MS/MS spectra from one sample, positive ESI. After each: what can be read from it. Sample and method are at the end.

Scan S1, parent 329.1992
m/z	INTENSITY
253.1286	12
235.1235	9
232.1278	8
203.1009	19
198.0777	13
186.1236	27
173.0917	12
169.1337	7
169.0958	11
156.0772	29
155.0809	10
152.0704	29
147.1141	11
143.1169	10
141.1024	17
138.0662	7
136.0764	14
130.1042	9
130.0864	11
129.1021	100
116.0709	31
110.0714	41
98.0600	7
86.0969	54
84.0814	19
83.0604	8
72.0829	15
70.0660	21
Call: By mass alone: 169.1337 C9H17N2O+, 156.0772 C6H10N3O2+, 152.0704 C8H10NO2+, 141.1024 C7H13N2O+, 138.0662 C6H8N3O+, 136.0764 C8H10NO+, 130.0864 C6H12NO2+, 129.1021 C6H13N2O+, 116.0709 C5H10NO2+, 110.0714 C5H8N3+, 98.0600 C5H8NO+, 86.0969 C5H12N+, 84.0814 C5H10N+, 83.0604 C4H7N2+. It comes off at 187 s.

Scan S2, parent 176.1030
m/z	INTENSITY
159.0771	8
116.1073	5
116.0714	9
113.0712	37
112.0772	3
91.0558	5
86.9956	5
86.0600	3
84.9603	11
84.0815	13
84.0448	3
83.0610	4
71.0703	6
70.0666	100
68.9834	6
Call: The ion is C6H14N3O3+. Another ion of the same compound would help confirm this. It comes off at 16 s.

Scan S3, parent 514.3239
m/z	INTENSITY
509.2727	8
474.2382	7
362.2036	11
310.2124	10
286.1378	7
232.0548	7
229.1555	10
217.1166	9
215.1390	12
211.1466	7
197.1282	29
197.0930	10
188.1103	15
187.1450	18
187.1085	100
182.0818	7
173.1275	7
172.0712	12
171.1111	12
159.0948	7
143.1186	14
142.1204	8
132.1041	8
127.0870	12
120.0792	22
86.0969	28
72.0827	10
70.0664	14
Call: Best ion formula, uncertain: C24H44N5O7+. Another ion of the same compound would help confirm this. It comes off at 225 s.
Peak assignments: 86.0969 = C5H12N+; 127.0870 = C6H11N2O+; 143.1186 = C7H15N2O+; 172.0712 = C6H10N3O3+; 182.0818 = C9H12NO3+; 187.1085 = C8H15N2O3+; 187.1450 = C9H19N2O2+; 197.0930 = C9H13N2O3+; 197.1282 = C10H17N2O2+; 215.1390 = C10H19N2O3+; 229.1555 = C11H21N2O3+; 310.2124 = C16H28N3O3+; 362.2036 = C14H28N5O6+

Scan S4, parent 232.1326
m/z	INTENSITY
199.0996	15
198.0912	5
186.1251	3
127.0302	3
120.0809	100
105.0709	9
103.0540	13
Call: Best ion formula, uncertain: C14H18NO2+. It comes off at 266 s.
Peak assignments: 103.0540 = C8H7+; 105.0709 = C8H9+; 120.0809 = C8H10N+; 198.0912 = C13H12NO+ (loss of CH6O); 199.0996 = C13H13NO+•

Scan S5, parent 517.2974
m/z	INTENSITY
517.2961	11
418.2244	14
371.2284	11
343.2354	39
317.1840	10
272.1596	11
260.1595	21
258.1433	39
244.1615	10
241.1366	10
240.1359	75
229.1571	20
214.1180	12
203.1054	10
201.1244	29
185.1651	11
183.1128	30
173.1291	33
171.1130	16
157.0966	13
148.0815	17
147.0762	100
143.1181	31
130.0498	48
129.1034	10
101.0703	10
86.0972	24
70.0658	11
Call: Best ion formula, uncertain: C22H41N6O8+. Another ion of the same compound would help confirm this. It comes off at 190 s.
Peak assignments: 70.0658 = C4H8N+; 86.0972 = C5H12N+; 101.0703 = C4H9N2O+; 129.1034 = C6H13N2O+; 130.0498 = C5H8NO3+; 143.1181 = C7H15N2O+; 147.0762 = C5H11N2O3+; 157.0966 = C7H13N2O2+; 171.1130 = C8H15N2O2+; 173.1291 = C8H17N2O2+; 183.1128 = C9H15N2O2+; 185.1651 = C10H21N2O+; 201.1244 = C9H17N2O3+; 214.1180 = C7H14N6O2+•; 229.1571 = C14H19N3+•; 240.1359 = C13H20O4+•; 258.1433 = C9H18N6O3+•; 272.1596 = C10H20N6O3+•; 343.2354 = C16H31N4O4+; 517.2961 = C22H41N6O8+ precursor

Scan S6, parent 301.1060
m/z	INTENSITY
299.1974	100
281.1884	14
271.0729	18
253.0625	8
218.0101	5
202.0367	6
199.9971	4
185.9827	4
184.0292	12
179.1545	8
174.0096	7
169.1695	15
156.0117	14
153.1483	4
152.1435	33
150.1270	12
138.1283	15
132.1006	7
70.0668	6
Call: By mass alone: 152.1435 C10H18N+, 138.1283 C9H16N+. It comes off at 85 s.

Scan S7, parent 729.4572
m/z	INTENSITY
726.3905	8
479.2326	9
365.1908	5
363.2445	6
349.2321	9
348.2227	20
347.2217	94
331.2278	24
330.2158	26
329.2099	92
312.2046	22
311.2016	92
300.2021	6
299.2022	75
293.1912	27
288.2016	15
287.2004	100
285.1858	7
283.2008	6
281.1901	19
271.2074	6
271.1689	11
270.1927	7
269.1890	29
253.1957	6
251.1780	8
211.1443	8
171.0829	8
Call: Best ion formula, uncertain: C42H65O10+. It comes off at 287 s.
Peak assignments: 253.1957 = C19H25+; 271.1689 = C18H23O2+; 281.1901 = C20H25O+; 285.1858 = C19H25O2+; 287.2004 = C19H27O2+; 293.1912 = C21H25O+; 311.2016 = C21H27O2+; 331.2278 = C21H31O3+; 347.2217 = C21H31O4+; 365.1908 = C27H25O+

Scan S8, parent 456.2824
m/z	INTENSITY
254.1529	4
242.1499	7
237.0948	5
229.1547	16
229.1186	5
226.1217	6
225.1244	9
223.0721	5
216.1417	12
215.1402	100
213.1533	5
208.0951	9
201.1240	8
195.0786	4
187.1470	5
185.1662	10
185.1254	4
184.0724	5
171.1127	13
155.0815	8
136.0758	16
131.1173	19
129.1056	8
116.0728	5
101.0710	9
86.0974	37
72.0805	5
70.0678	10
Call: Ion C21H38N5O6+, likely [M+H]+ of C21H37N5O6; structure open. This scan alone may not settle the call. It comes off at 197 s.
Peak assignments: 72.0805 = C4H10N+; 86.0974 = C5H12N+; 101.0710 = C4H9N2O+; 131.1173 = C6H15N2O+; 136.0758 = C8H10NO+; 155.0815 = C7H11N2O2+; 171.1127 = C8H15N2O2+; 184.0724 = C7H10N3O3+; 185.1662 = C10H21N2O+; 201.1240 = C9H17N2O3+; 215.1402 = C10H19N2O3+; 223.0721 = C10H11N2O4+; 225.1244 = C11H17N2O3+; 229.1186 = C10H17N2O4+; 229.1547 = C11H21N2O3+; 242.1499 = C11H20N3O3+

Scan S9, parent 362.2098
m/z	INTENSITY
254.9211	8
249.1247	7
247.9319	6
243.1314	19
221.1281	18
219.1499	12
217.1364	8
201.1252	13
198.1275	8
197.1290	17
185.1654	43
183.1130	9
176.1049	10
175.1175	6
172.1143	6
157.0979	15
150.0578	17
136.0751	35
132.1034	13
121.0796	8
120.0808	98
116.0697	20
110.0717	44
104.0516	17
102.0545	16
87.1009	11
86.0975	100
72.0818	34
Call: By mass alone: 157.0979 C7H13N2O2+, 120.0808 C8H10N+, 110.0717 C5H8N3+. It comes off at 206 s.

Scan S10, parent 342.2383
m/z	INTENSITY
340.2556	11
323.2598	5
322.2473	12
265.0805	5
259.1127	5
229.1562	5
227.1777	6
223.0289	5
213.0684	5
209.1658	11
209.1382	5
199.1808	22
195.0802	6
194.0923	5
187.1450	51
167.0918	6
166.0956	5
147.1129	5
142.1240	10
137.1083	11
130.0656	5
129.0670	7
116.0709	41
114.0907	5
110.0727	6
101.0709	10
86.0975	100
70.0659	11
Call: [M+H]+ of C17H31N3O4; a weak lead is Ile-Leu-Pro, CCC(C)C(N)C(=O)NC(CC(C)C)C(=O)N1CCCC1C(=O)O or something close to it. It comes off at 211 s.
Peak assignments: 70.0659 = C4H8N+; 86.0975 = C5H12N+; 101.0709 = C4H9N2O+; 114.0907 = C6H12NO+; 116.0709 = C5H10NO2+; 129.0670 = C5H9N2O2+; 130.0656 = C9H8N+; 137.1083 = C8H13N2+; 147.1129 = C6H15N2O2+; 187.1450 = C9H19N2O2+; 199.1808 = C11H23N2O+; 209.1658 = C12H21N2O+
Ranked candidates for C17H31N3O4 [M+H]+: 0.23 Ile-Ile-Pro, CCC(C)C(N)C(=O)NC(C(=O)N1CCCC1C(=O)O)C(C)CC; 0.16 Ile-Leu-Pro, CCC(C)C(N)C(=O)NC(CC(C)C)C(=O)N1CCCC1C(=O)O; 0.14 Leu-Leu-Pro, CC(C)CC(N)C(=O)NC(CC(C)C)C(=O)N1CCCC1C(=O)O; 0.09 Leu-Ile-Pro, CCC(C)C(NC(=O)C(N)CC(C)C)C(=O)N1CCCC1C(=O)O; 0.38 something else

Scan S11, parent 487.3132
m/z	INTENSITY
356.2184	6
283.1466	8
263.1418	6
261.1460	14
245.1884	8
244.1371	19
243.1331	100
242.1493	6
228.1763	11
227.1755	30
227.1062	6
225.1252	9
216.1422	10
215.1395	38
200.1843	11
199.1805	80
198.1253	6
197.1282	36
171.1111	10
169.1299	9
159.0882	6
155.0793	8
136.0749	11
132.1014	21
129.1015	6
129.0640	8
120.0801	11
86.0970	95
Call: Ion C23H43N4O7+, likely [M+H]+ of C23H42N4O7; structure open. It comes off at 241 s.
Peak assignments: 86.0970 = C5H12N+; 120.0801 = C8H10N+; 129.1015 = C6H13N2O+; 132.1014 = C6H14NO2+; 136.0749 = C6H8N4+•; 159.0882 = C5H11N4O2+; 197.1282 = C10H17N2O2+; 199.1805 = C11H23N2O+; 215.1395 = C10H19N2O3+; 227.1062 = C15H15O2+; 227.1755 = C12H23N2O2+; 356.2184 = C17H30N3O5+

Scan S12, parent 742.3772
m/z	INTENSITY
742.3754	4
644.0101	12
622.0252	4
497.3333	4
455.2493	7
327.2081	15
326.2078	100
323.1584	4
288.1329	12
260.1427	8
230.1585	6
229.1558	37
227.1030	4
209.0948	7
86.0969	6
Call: Best ion formula, uncertain: C36H52N7O10+. Another ion of the same compound would help confirm this. It comes off at 250 s.
Peak assignments: 86.0969 = C5H12N+; 227.1030 = C10H15N2O4+; 229.1558 = C11H21N2O3+; 326.2078 = C16H28N3O4+; 327.2081 = C20H27N2O2+; 455.2493 = C33H31N2+; 742.3754 = C36H52N7O10+ precursor

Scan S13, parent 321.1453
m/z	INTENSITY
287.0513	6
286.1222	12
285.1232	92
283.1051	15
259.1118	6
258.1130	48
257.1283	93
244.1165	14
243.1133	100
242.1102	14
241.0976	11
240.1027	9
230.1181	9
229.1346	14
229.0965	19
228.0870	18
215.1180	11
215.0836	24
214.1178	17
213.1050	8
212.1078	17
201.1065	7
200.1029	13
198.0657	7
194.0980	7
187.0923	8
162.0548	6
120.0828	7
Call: Best ion formula, uncertain: C16H21N2O5+. Another ion of the same compound would help confirm this. It comes off at 243 s.
Peak assignments: 162.0548 = C9H8NO2+; 212.1078 = C14H14NO+; 215.1180 = C13H15N2O+; 228.0870 = C10H14NO5+ (loss of C6H7N); 229.1346 = C14H17N2O+ (loss of C2H4O4); 230.1181 = C14H16NO2+ (loss of C2H5NO3); 240.1027 = C15H14NO2+ (loss of CH7NO3); 241.0976 = C14H13N2O2+ (loss of C2H8O3); 243.1133 = C14H15N2O2+ (loss of C2H6O3); 257.1283 = C15H17N2O2+ (loss of CH2O2 + H2O); 258.1130 = C15H16NO3+ (loss of CH5NO2); 285.1232 = C16H17N2O3+ (loss of 2 H2O)

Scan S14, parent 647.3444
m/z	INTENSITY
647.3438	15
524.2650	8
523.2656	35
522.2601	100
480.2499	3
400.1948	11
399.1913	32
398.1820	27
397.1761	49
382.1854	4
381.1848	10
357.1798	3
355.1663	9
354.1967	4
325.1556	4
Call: Best ion formula, uncertain: C36H47N4O7+. It comes off at 315 s.
Peak assignments: 325.1556 = C19H21N2O3+; 355.1663 = C20H23N2O4+; 381.1848 = C27H25O2+; 397.1761 = C22H25N2O5+; 399.1913 = C22H27N2O5+; 522.2601 = C29H36N3O6+; 647.3438 = C36H47N4O7+ precursor

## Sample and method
Species: Acinonyx jubatus
MS platform: maXis
Study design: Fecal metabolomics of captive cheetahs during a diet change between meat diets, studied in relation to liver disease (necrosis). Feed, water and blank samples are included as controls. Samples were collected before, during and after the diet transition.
Time: Pre-transition
Material: feces
Method: C18 positive ESI maXis
Treatment: diet change to new meat diet
Health: healthy
Title: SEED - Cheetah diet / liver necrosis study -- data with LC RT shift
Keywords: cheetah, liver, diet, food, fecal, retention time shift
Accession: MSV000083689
